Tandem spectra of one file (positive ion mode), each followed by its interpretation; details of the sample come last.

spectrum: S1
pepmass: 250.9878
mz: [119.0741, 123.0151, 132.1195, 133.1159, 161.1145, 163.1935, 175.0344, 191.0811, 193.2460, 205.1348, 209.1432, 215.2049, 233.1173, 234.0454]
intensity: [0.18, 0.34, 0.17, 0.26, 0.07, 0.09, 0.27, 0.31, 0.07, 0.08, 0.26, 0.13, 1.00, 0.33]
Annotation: Reads as inorganic or metal-containing ion. This scan alone may not settle the call. (p = 0.78). Eluted at 5024 s.

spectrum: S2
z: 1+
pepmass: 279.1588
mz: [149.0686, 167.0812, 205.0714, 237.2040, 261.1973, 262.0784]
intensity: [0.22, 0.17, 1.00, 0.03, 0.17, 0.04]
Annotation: Composition C16H23O4+; not identified further. This scan alone may not settle the call. Much of the strong signal is not assigned to this ion. Eluted at 5031 s.

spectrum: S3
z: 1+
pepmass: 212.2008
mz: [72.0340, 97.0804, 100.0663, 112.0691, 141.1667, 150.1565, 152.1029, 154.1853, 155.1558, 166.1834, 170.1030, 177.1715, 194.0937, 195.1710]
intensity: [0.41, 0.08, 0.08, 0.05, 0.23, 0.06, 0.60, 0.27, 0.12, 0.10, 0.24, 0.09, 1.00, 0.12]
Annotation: Ion formula probably C13H26NO+. Much of the strong signal is not assigned to this ion. Eluted at 5033 s.

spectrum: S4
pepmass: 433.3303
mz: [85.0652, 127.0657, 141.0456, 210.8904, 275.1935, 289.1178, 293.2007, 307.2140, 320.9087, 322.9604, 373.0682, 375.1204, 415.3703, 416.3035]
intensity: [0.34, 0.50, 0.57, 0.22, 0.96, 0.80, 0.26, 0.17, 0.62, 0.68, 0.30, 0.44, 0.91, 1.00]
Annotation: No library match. No formula scored well. Mass differences fit NH3 to 416.3035. Fragments with one fitting formula: 85.0652 C5H9O+. Eluted at 5035 s.

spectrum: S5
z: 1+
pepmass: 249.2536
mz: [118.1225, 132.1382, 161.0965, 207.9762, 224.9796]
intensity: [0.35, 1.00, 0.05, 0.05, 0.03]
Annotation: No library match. No formula scored well. Fragments with one fitting formula: 132.1382 C7H18NO+, 118.1225 C6H16NO+. Eluted at 5038 s.

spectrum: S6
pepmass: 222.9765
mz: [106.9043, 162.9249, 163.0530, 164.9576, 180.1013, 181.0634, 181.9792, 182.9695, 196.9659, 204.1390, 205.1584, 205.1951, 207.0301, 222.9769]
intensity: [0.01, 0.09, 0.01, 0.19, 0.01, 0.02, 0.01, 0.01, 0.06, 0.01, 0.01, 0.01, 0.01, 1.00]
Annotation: Reads as inorganic or metal-containing ion. (p = 0.80). Eluted at 5041 s.

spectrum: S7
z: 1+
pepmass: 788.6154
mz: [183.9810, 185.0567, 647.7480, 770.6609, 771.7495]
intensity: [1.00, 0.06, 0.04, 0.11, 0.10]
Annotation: Ion formula probably C44H87NO8P+. This scan alone may not settle the call. Eluted at 5043 s.

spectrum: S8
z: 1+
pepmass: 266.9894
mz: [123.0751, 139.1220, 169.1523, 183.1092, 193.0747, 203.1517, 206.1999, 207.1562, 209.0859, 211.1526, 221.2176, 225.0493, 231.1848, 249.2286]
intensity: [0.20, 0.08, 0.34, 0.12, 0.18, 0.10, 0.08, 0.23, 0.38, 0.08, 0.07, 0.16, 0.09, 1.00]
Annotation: Reads as inorganic or metal-containing ion. This scan alone may not settle the call. (p = 0.78). Eluted at 5048 s.

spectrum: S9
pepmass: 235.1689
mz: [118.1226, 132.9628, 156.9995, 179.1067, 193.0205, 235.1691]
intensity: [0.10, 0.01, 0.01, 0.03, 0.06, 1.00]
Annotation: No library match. No formula scored well. Mass differences fit C4H8 to 179.1067. Eluted at 5061 s.

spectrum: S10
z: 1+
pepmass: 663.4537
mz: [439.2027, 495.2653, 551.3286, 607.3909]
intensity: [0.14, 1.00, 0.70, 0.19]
annotation: ["C26H32O4P+", "C30H40O4P+", "C34H48O4P+", "C38H56O4P+ (loss of C4H8)"]
Annotation: [M+H]+ of C42H63O4P, probably Tris(2,4-di-tert-butylphenyl)phosphate, CC(C)(C)c1ccc(OP(=O)(Oc2ccc(C(C)(C)C)cc2C(C)(C)C)Oc2ccc(C(C)(C)C)cc2C(C)(C)C)c(C(C)(C)C)c1. Class: Organic phosphoric acids and derivatives. (p = 0.80). Eluted at 5063 s.
Candidates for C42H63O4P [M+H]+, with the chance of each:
- 80% Tris(2,4-di-tert-butylphenyl)phosphate, CC(C)(C)c1ccc(OP(=O)(Oc2ccc(C(C)(C)C)cc2C(C)(C)C)Oc2ccc(C(C)(C)C)cc2C(C)(C)C)c(C(C)(C)C)c1
- 4% tris(3,5-ditert-butylphenyl) phosphate, CC(C)(C)c1cc(OP(=O)(Oc2cc(C(C)(C)C)cc(C(C)(C)C)c2)Oc2cc(C(C)(C)C)cc(C(C)(C)C)c2)cc(C(C)(C)C)c1
- 16% something else

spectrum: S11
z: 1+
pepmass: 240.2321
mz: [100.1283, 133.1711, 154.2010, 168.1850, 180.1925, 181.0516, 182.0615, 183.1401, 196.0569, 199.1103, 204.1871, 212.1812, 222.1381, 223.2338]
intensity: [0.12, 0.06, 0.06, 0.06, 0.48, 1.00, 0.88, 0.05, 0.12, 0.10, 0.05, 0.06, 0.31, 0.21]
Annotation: Ion formula probably C15H30NO+. Another ion of the same compound would help confirm this. Much of the strong signal is not assigned to this ion. Eluted at 5066 s.

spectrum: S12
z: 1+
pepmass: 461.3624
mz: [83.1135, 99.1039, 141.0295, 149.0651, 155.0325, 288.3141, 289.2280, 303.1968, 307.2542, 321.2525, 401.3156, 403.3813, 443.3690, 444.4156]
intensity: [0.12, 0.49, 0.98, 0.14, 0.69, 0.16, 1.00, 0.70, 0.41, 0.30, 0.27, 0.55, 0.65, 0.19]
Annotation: Composition C29H49O4+; not identified further. This scan alone may not settle the call. Much of the strong signal is not assigned to this ion. Eluted at 5067 s.

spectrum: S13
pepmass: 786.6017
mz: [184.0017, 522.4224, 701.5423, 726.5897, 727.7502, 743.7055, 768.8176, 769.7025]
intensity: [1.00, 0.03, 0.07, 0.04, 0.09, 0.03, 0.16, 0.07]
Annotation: Ion formula probably C44H85NO8P+. This scan alone may not settle the call. (p = 0.67). Eluted at 5071 s.

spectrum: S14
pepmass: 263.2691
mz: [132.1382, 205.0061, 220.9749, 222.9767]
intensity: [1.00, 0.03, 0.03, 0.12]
annotation: ["C7H18NO+", null, null, null]
Annotation: Ion formula probably C14H35N2O2+. (p = 0.81). Eluted at 5075 s.

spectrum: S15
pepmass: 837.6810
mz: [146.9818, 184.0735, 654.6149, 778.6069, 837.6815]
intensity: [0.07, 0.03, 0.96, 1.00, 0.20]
annotation: ["C2H5NaO4P+", null, null, "C44H86NNaO6P+ (loss of C3H9N)", "precursor"]
Annotation: Likely the lipid SM 42:1;O2 (C47H95N2O6P, [M+Na]+). (p = 0.80). Eluted at 5079 s.

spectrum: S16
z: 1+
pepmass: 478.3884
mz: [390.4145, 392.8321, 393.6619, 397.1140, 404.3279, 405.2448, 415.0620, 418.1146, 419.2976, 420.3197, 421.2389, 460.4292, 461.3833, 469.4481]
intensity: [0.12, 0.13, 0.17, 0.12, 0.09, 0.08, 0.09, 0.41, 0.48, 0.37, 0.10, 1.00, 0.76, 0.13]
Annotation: Ion formula probably C29H52NO4+. Much of the strong signal is not assigned to this ion. Eluted at 5083 s.

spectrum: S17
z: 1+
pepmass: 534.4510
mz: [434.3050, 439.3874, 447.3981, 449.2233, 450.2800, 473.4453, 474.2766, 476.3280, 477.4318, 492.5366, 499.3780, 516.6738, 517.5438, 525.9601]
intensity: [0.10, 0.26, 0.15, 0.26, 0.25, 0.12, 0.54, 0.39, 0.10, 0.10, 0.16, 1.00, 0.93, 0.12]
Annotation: Ion formula probably C33H60NO4+. Much of the strong signal is not assigned to this ion. Eluted at 5084 s.

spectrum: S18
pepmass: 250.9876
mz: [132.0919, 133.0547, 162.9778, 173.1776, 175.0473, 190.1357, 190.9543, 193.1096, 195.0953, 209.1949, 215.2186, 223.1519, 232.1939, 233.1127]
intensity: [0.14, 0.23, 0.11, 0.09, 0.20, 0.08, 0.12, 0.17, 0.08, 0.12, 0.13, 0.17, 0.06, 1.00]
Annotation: Reads as inorganic or metal-containing ion. This scan alone may not settle the call. (p = 0.78). Eluted at 5087 s.

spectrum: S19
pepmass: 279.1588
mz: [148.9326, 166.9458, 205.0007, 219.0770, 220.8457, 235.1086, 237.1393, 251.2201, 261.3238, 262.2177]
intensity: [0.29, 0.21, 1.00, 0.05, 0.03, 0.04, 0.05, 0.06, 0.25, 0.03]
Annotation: Composition C16H23O4+; not identified further. This scan alone may not settle the call. Much of the strong signal is not assigned to this ion. Eluted at 5094 s.

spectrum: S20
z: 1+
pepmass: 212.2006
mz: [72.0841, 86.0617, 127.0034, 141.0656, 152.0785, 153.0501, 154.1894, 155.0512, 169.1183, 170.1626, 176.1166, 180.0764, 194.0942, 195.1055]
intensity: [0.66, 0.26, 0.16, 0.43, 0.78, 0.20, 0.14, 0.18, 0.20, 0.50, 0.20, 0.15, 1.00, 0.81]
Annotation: Ion formula probably C13H26NO+. Much of the strong signal is not assigned to this ion. Eluted at 5096 s.

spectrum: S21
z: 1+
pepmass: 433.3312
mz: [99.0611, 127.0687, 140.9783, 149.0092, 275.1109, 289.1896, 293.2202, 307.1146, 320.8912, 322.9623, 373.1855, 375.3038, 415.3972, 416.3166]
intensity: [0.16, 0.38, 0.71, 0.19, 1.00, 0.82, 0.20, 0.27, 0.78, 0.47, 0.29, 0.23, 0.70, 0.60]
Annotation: Ion formula probably C27H45O4+. This scan alone may not settle the call. Much of the strong signal is not assigned to this ion. Eluted at 5098 s.

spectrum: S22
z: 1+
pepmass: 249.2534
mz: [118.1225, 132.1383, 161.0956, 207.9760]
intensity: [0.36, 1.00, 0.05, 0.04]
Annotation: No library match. No formula scored well. Fragments with one fitting formula: 132.1383 C7H18NO+, 118.1225 C6H16NO+. Eluted at 5099 s.

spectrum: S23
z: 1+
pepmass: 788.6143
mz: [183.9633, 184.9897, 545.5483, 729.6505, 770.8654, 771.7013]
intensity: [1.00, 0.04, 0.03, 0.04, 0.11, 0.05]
annotation: ["C2H3NO7P+", null, null, null, null, null]
Annotation: Tentatively the lipid PC 36:1 (C44H86NO8P, [M+H]+). (p = 0.58). Eluted at 5106 s.

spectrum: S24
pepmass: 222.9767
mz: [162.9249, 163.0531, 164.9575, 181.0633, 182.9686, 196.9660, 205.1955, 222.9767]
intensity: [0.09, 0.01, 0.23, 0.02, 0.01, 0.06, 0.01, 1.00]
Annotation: Reads as inorganic or metal-containing ion. (p = 0.80). Eluted at 5106 s.

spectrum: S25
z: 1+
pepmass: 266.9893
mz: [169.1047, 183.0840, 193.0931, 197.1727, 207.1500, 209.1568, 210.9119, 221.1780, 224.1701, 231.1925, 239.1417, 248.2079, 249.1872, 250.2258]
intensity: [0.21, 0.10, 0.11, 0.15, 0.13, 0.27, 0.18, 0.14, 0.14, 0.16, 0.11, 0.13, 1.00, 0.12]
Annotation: Reads as inorganic or metal-containing ion. This scan alone may not settle the call. (p = 0.78). Eluted at 5111 s.

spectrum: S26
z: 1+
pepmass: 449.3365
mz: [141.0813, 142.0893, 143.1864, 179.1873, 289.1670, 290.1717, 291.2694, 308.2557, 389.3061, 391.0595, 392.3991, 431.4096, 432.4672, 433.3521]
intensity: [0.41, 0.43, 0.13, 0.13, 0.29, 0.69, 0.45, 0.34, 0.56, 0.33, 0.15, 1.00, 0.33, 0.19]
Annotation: Ion formula probably C26H45N2O4+. Much of the strong signal is not assigned to this ion. Eluted at 5121 s.

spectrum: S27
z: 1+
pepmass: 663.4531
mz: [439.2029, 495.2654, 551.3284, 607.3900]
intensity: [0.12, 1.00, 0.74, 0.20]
annotation: ["C26H32O4P+", "C30H40O4P+", "C34H48O4P+", "C38H56O4P+ (loss of C4H8)"]
Annotation: [M+H]+ of C42H63O4P, probably Tris(2,4-di-tert-butylphenyl)phosphate, CC(C)(C)c1ccc(OP(=O)(Oc2ccc(C(C)(C)C)cc2C(C)(C)C)Oc2ccc(C(C)(C)C)cc2C(C)(C)C)c(C(C)(C)C)c1. (p = 0.80). Eluted at 5126 s.
Candidates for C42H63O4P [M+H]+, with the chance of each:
- 80% Tris(2,4-di-tert-butylphenyl)phosphate, CC(C)(C)c1ccc(OP(=O)(Oc2ccc(C(C)(C)C)cc2C(C)(C)C)Oc2ccc(C(C)(C)C)cc2C(C)(C)C)c(C(C)(C)C)c1
- 4% tris(3,5-ditert-butylphenyl) phosphate, CC(C)(C)c1cc(OP(=O)(Oc2cc(C(C)(C)C)cc(C(C)(C)C)c2)Oc2cc(C(C)(C)C)cc(C(C)(C)C)c2)cc(C(C)(C)C)c1
- 16% something else

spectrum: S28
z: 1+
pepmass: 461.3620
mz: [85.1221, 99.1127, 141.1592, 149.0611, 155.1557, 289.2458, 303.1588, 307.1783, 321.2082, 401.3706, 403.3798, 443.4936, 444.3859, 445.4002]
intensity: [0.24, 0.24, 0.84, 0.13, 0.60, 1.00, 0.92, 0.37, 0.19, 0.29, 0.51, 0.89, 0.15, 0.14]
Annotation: Ion formula probably C29H49O4+. This scan alone may not settle the call. Much of the strong signal is not assigned to this ion. Eluted at 5129 s.

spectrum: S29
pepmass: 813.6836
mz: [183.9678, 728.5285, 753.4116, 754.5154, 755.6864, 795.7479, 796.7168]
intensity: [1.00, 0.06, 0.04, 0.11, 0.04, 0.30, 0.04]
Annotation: Ion formula probably C47H94N2O6P+. This scan alone may not settle the call. Eluted at 5130 s.

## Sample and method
Organism or sample type: Homo sapiens
Instrument: LTQ Orbitrap Velos
This injection: material: primary lung fibroblasts; treatment: icMERS-CoV infection; time: 48 h; method: lipidomics LC-MS/MS, positive mode, HSS T3, LTQ Orbitrap Velos
Data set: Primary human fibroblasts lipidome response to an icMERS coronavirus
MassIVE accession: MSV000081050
